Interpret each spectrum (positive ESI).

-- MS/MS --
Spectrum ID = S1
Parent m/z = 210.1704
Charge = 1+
98.060=2%
99.081=5% (C6H11O+)
100.076=18%
111.044=11%
112.076=2%
115.076=3%
117.091=100% (C6H13O2+ loss of C3H11NO2)
126.055=3%
136.076=3%
150.091=5%
164.107=7%
166.050=3%
175.133=8% (C9H19O3+ loss of H2O + NH3)
178.087=13%
178.122=3%
192.085=2%
192.103=8%
192.138=4%
192.175=3%
193.144=37% (C9H21O4+ loss of NH3)
C9H24NO4+; most likely C9H20O4 as [M+NH4]+. No structure assigned. Likely class: Organooxygen compounds. RT = 208 s.
Structure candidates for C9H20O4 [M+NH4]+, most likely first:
3-[3-(3-hydroxypropoxy)propoxy]propan-1-ol, OCCCOCCCOCCCO, p=0.13
not listed, p=0.87

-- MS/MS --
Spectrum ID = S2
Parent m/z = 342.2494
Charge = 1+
87.044=29% (C4H7O2+)
89.060=100% (C4H9O2+)
99.044=14% (C5H7O2+)
103.075=11% (C5H11O2+)
117.055=13% (C5H9O3+)
130.087=9%
131.071=8% (C6H11O3+)
133.086=79% (C6H13O3+)
147.102=10% (C7H15O3+)
149.118=15% (C7H17O3+)
177.112=26% (C8H17O4+)
191.128=13%
193.144=9% (C9H21O4+)
195.123=12% (C8H19O5+)
215.107=12%
228.170=10%
233.118=10%
243.102=9%
247.097=8%
250.109=8%
261.112=19%
278.106=13%
279.124=15%
289.107=23%
296.115=13%
297.191=65% (C13H29O7+ loss of C2H7N)
306.098=14%
306.135=11%
307.082=10%
307.119=49%
307.155=12%
310.103=17%
324.109=20%
324.145=19%
325.091=10%
325.131=41%
C15H36NO7+; most likely C15H32O7 as [M+NH4]+. No structure assigned. RT = 210 s

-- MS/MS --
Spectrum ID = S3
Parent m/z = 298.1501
87.044=2%
89.060=3%
103.039=16% (C4H7O3+)
103.075=19% (C5H11O2+)
117.055=100% (C5H9O3+)
117.091=4% (C6H13O2+)
131.107=4% (C7H15O2+)
149.117=24% (C7H17O3+)
161.081=5% (C7H13O4+)
223.118=7% (C9H19O6+ loss of C2H5NO2)
235.117=5% (C10H19O6+ loss of CH5NO2)
281.124=4% (C11H21O8+ loss of NH3)
Tentatively COC(=O)COCCOCCOCCOCC(=O)O (C11H20O8, [M+NH4]+). Likely class: Carboxylic acids and derivatives. RT = 210 s.
Structure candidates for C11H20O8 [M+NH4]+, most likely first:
COC(=O)COCCOCCOCCOCC(=O)O, p=0.56
not listed, p=0.44

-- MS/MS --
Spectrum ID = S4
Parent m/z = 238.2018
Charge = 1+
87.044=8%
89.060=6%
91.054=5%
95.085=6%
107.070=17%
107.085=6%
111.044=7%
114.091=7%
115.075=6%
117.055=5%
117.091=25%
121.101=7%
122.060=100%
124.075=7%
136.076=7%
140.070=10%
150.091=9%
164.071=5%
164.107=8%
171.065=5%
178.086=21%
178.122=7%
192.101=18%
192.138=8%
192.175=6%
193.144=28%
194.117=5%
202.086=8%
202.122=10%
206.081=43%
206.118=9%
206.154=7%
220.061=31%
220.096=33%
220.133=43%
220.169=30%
Tentative composition C11H28NO4+. This scan alone may not settle the call. RT = 211 s

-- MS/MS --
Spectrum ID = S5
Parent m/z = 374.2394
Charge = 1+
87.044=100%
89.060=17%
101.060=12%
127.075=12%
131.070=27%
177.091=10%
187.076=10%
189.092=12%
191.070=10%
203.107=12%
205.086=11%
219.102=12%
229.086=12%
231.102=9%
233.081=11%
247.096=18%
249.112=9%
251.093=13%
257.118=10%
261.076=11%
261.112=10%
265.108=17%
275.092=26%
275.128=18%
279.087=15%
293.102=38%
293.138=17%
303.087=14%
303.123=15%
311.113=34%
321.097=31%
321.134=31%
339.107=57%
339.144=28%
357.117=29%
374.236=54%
Low-mass fragments fit 131.070 C6H11O3+, 127.075 C7H11O2+, 101.060 C5H9O2+, 89.060 C4H9O2+, 87.044 C4H7O2+. Possible markers: 89.060 (polyethylene glycol unit). RT = 211 s

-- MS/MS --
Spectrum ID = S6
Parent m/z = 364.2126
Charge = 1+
83.049=1% (C5H7O+)
101.060=1% (C5H9O2+)
110.060=1% (C6H8NO+)
111.044=1% (C6H7O2+)
123.081=1% (C8H11O+)
124.112=2% (C8H14N+)
125.060=1% (C7H9O2+)
135.081=1% (C9H11O+)
151.075=1% (C9H11O2+)
167.070=1% (C9H11O3+)
194.118=2% (C11H16NO2+)
205.087=1% (C12H13O3+)
265.108=2% (C14H17O5+ loss of C6H13N)
274.145=1% (C16H20NO3+ loss of C4H10O2)
283.115=1%
288.197=1% (C18H26NO2+ loss of C2H4O3)
293.102=1%
300.125=2%
304.121=2%
311.113=2%
314.176=1% (C19H24NO3+ loss of CH6O2)
318.138=1%
318.170=2% (C18H24NO4+ loss of C2H6O)
319.130=1%
320.221=1%
328.120=1%
328.156=1%
329.120=3%
332.156=1%
332.187=16% (C19H26NO4+ loss of CH4O)
346.133=4%
346.173=3%
346.209=2%
347.123=4%
347.161=1%
364.212=100% (precursor)
C20H30NO5+; most likely C20H29NO5 as [M+H]+. No structure assigned. RT = 211 s

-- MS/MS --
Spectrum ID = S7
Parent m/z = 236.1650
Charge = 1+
82.066=1%
83.049=1%
84.081=2% (C5H10N+)
91.054=31% (C7H7+)
94.065=1%
99.044=1%
101.060=29% (C5H9O2+)
102.063=1%
110.060=1%
111.044=2% (C6H7O2+)
112.047=2%
120.081=3% (C8H10N+)
122.096=1%
129.055=1%
130.058=1%
135.044=2% (C8H7O2+)
136.112=1% (C9H14N+)
144.102=7% (C7H14NO2+ loss of C7H8)
150.091=1%
155.070=1%
156.074=3%
159.104=1%
164.107=3% (C10H14NO+ loss of C4H8O)
173.081=2%
174.084=5%
176.071=1%
176.107=2% (C11H14NO+ loss of C3H8O)
190.085=1%
190.123=3% (C12H16NO+ loss of C2H6O)
192.139=2% (C12H18NO+ loss of C2H4O)
200.144=1%
204.102=1%
218.084=2%
218.118=16%
218.151=3%
236.165=100% (precursor)
Ion formula C14H22NO2+; adduct and structure open. RT = 211 s.
Structure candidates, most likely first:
benzyl-(4-methoxy-4-oxobutyl)-dimethylazanium, COC(=O)CCC[N+](C)(C)Cc1ccccc1 as [M]+, p=0.24
5-(1-phenylpropan-2-ylamino)pentanoic acid, CC(Cc1ccccc1)NCCCCC(=O)O as [M+H]+, p=0.05
not listed, p=0.71

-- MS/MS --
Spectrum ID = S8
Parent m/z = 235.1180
83.049=14% (C5H7O+)
85.065=4%
89.023=3%
89.060=9% (C4H9O2+)
101.060=36% (C5H9O2+)
105.070=2%
107.071=3%
111.044=63% (C6H7O2+)
119.086=3%
124.076=5%
127.075=3%
129.055=23% (C6H9O3+)
137.046=4%
145.101=2%
147.065=7% (C6H11O4+ loss of C4H8O2)
147.081=3%
155.070=60% (C8H11O3+ loss of C2H8O3)
157.050=5% (C7H9O4+ loss of C3H10O2)
161.097=4%
163.087=3%
173.081=100% (C8H13O4+ loss of C2H6O2)
174.116=4%
189.090=4%
189.139=8%
199.096=7% (C10H15O4+ loss of 2 H2O)
200.102=3%
202.110=5%
203.118=8%
207.150=2%
217.050=5%
217.108=51% (C10H17O5+ loss of H2O)
217.134=89%
218.118=3%
Tentatively 6-[2-(2-hydroxyethoxy)ethoxy]-6-oxohexanoic acid, O=C(O)CCCCC(=O)OCCOCCO (C10H18O6, [M+H]+). RT = 213 s.
Structure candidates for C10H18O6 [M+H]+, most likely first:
6-[2-(2-hydroxyethoxy)ethoxy]-6-oxohexanoic acid, O=C(O)CCCCC(=O)OCCOCCO, p=0.51
bis(2-hydroxyethyl) hexanedioate, O=C(CCCCC(=O)OCCO)OCCO, p=0.18
not listed, p=0.31

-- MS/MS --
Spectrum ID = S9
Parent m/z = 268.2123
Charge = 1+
87.044=100% (C4H7O2+)
89.060=33% (C4H9O2+)
90.063=4%
99.044=8% (C5H7O2+)
99.080=3%
100.084=2%
101.060=7% (C5H9O2+)
103.039=5% (C4H7O3+)
103.076=6% (C5H11O2+)
117.055=8% (C5H9O3+)
117.091=21% (C6H13O2+)
131.070=30% (C6H11O3+)
133.086=19% (C6H13O3+)
134.089=5%
141.054=2%
151.097=2%
153.078=3%
161.081=4%
161.118=2%
173.081=8%
175.097=3%
177.112=5%
180.102=3%
191.091=8%
208.097=8%
219.123=21%
222.113=5%
222.149=4%
223.154=44% (C10H23O5+ loss of C2H7N)
232.133=5%
236.149=4%
237.134=7%
250.108=12%
250.144=7%
250.182=6%
268.214=3% (precursor)
C12H30NO5+; most likely C12H26O5 as [M+NH4]+. No structure assigned. RT = 213 s

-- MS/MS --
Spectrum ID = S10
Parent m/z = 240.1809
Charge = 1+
89.060=93% (C4H9O2+)
117.091=100% (C6H13O2+)
133.086=45%
135.102=4% (C6H15O3+)
161.117=9% (C8H17O3+ loss of C2H9NO2)
177.112=9% (C8H17O4+ loss of C2H9NO)
179.128=6% (C8H19O4+ loss of C2H7NO)
208.061=9%
222.076=2%
222.111=3%
223.154=87% (C10H23O5+ loss of NH3)
Tentatively 3,6,9,12-Tetraoxatetradecan-1-ol, CCOCCOCCOCCOCCO (C10H22O5, [M+NH4]+). Likely class: Organooxygen compounds. RT = 215 s.
Structure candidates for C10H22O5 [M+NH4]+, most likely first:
3,6,9,12-Tetraoxatetradecan-1-ol, CCOCCOCCOCCOCCO, p=0.69
not listed, p=0.31

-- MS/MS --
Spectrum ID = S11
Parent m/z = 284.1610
87.044=4% (C4H7O2+)
89.060=66% (C4H9O2+)
103.075=13% (C5H11O2+)
107.070=3%
110.072=2%
111.081=2%
126.103=2%
133.086=60% (C6H13O3+)
138.066=1%
147.102=5% (C7H15O3+)
151.096=5% (C6H15O4+)
156.077=3% (C6H10N3O2+)
170.093=10% (C7H12N3O2+)
191.128=9% (C9H19O4+ loss of C4H3N3)
192.101=2%
204.151=2%
209.139=15%
220.097=2%
222.161=3% (C12H20N3O+ loss of CH2O3)
224.103=2%
224.129=2%
224.163=3%
238.107=2%
240.135=2%
240.172=2%
248.141=6%
249.112=2%
249.170=1%
266.107=4%
266.151=25% (C13H20N3O3+ loss of H2O)
267.133=2%
267.180=28%
284.161=100% (precursor)
Tentative composition C13H22N3O4+. RT = 216 s

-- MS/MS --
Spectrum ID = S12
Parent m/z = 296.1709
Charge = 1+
87.044=36% (C4H7O2+)
89.060=46% (C4H9O2+)
103.039=100% (C4H7O3+)
103.075=7% (C5H11O2+)
121.086=2%
131.070=29% (C6H11O3+)
133.086=18% (C6H13O3+)
147.065=12% (C6H11O4+)
163.097=6% (C7H15O4+)
165.112=4% (C7H17O4+)
175.097=15% (C8H15O4+)
177.112=14% (C8H17O4+)
191.092=11% (C8H15O5+)
251.149=10% (C11H23O6+ loss of CH3NO)
269.160=10% (C11H25O7+ loss of HCN)
278.103=2%
278.139=3%
279.144=23% (C12H23O7+ loss of NH3)
Tentatively 1,4,7,10,13,16-hexaoxacyclooctadecan-2-one, O=C1COCCOCCOCCOCCOCCO1 (C12H22O7, [M+NH4]+). RT = 219 s.
Structure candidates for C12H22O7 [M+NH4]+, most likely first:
1,4,7,10,13,16-hexaoxacyclooctadecan-2-one, O=C1COCCOCCOCCOCCOCCO1, p=0.66
not listed, p=0.34

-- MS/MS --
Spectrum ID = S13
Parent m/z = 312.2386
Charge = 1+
75.044=14% (C3H7O2+)
85.029=20% (C4H5O2+)
87.044=18% (C4H7O2+)
89.060=72% (C4H9O2+)
99.044=6% (C5H7O2+)
101.060=7% (C5H9O2+)
103.075=23% (C5H11O2+)
111.044=9% (C6H7O2+)
117.091=23% (C6H13O2+)
127.075=5% (C7H11O2+)
129.055=11% (C6H9O3+)
131.107=19% (C7H15O2+)
133.086=36% (C6H13O3+)
135.102=11% (C6H15O3+)
147.102=28% (C7H15O3+)
149.117=100% (C7H17O3+)
151.097=8% (C6H15O4+)
155.070=5% (C8H11O3+)
161.117=4% (C8H17O3+)
165.112=4% (C7H17O4+)
173.081=5%
191.128=10%
220.097=5%
248.091=7%
248.126=5%
266.104=6%
266.139=9%
267.181=54% (C12H27O6+ loss of C2H7N)
276.088=8%
276.124=5%
277.108=8%
280.119=5%
294.098=18%
294.135=14%
294.170=5%
295.120=9%
C14H34NO6+; most likely C14H30O6 as [M+NH4]+. No structure assigned. RT = 220 s

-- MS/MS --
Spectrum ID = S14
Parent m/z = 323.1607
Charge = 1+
119.086=4% (C9H11+)
123.080=4% (C8H11O+)
124.076=6% (C7H10NO+)
134.097=6% (C9H12N+)
138.092=6% (C8H12NO+)
145.101=5% (C11H13+)
157.101=4% (C12H13+)
161.096=5% (C11H13O+)
171.117=4% (C13H15+)
173.096=5% (C12H13O+)
185.096=4% (C13H13O+)
187.112=4% (C13H15O+)
189.090=6%
203.104=5%
213.126=4%
217.123=4% (C14H17O2+)
231.098=4% (C9H15N2O5+ loss of C7H8)
233.131=6%
241.122=4%
245.131=6%
259.103=5%
259.135=6%
260.092=4% (C14H14NO4+ loss of C2H9NO)
263.138=6%
273.123=11% (C15H17N2O3+ loss of CH6O2)
277.112=8%
277.151=5%
278.139=4% (C15H20NO4+ loss of CH3NO)
287.137=10%
291.099=6%
291.134=16% (C15H19N2O4+ loss of CH4O)
305.110=12%
305.149=30%
306.098=5%
306.136=8%
323.161=100% (precursor)
Tentative composition C16H23N2O5+. RT = 222 s

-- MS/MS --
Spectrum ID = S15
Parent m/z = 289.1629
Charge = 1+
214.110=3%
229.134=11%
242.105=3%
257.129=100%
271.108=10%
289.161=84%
Ion formula C12H26NaO6+; adduct and structure open. Another ion of the same compound would help confirm this. Much of the strong signal is not assigned to this ion. RT = 224 s

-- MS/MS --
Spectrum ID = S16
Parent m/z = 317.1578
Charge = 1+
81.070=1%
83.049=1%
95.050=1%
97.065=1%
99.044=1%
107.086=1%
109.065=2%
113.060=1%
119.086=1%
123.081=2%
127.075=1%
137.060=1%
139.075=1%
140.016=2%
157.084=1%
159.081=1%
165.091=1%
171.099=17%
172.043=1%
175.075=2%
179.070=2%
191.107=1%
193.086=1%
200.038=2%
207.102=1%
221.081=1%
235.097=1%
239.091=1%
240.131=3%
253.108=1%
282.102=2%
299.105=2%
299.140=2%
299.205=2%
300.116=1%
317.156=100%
Precursor loses C6H10O4 to 171.099. Low-mass fragments fit 127.075 C7H11O2+, 123.081 C8H11O+, 119.086 C9H11+, 113.060 C6H9O2+, 109.065 C7H9O+, 107.086 C8H11+, 99.044 C5H7O2+, 97.065 C6H9O+, 95.050 C6H7O+, 83.049 C5H7O+, 81.070 C6H9+. RT = 224 s

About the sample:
Source given for the study: environmental samples
Acquired on: Q Exactive
Preparation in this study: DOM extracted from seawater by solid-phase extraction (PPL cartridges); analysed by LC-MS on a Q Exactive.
Setting: coral reef
Extract: solid-phase extraction (PPL)
Material: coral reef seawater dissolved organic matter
Method: Q Exactive LC-MS
Project: DOM - Curacao Coral Reef
Keywords: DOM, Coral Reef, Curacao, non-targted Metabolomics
